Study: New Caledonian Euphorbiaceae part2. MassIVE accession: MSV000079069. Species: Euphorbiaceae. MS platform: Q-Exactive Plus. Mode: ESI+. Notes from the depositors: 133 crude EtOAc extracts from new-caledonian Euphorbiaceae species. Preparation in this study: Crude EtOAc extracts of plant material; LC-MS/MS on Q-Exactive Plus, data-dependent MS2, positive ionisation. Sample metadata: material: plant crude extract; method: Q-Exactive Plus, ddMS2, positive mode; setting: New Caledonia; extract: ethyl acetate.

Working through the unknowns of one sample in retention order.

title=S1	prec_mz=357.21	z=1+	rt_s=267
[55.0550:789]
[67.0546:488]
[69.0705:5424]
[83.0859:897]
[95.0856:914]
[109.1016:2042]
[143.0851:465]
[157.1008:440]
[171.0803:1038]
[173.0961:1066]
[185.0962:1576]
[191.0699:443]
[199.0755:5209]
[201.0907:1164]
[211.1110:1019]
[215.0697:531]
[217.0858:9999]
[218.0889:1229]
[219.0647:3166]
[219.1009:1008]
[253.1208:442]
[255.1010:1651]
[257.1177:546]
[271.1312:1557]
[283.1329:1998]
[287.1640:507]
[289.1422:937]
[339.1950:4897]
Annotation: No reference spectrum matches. No confident formula. Low-mass fragments fit 109.1016 C8H13+, 95.0856 C7H11+, 83.0859 C6H11+, 69.0705 C5H9+.

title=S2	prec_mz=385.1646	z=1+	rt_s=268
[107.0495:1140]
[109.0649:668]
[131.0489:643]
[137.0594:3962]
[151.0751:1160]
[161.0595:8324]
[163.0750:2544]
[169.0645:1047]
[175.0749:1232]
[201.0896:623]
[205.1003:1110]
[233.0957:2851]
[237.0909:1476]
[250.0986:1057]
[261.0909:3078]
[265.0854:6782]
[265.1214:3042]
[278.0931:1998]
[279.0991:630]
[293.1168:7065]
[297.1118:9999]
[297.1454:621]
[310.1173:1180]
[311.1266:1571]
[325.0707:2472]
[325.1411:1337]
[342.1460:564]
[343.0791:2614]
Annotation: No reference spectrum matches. No confident formula. Low-mass fragments fit 109.0649 C7H9O+, 107.0495 C7H7O+.

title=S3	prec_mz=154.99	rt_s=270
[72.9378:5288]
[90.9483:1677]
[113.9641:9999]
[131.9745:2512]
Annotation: Likely inorganic or metal-containing ion.
